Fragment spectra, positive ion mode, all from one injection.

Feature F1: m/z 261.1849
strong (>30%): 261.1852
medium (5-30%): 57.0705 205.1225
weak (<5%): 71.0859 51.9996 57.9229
Likely formula C17H24O2 ([M+H]+, ion C17H25O2+). Estimated probability 0.83. It comes off at 536 s.
Fragment ions: m/z 57.0705 C4H9+; m/z 71.0859 C5H11+; m/z 205.1225 C13H17O2+ (C4H8 lost); m/z 261.1852 C17H25O2+ (precursor)

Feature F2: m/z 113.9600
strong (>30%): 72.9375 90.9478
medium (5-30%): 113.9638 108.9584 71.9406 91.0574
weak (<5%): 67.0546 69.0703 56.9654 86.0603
Reads as inorganic or metal-containing ion. This scan alone may not settle the call. Estimated probability 0.71. It comes off at 537 s.

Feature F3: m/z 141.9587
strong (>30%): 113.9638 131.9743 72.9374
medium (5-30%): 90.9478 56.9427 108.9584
Reads as inorganic or metal-containing ion. Estimated probability 0.80. It comes off at 540 s.

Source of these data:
MS platform: Q Exactive
This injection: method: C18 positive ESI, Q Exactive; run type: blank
Study: Amerindians UrbanizationGradient
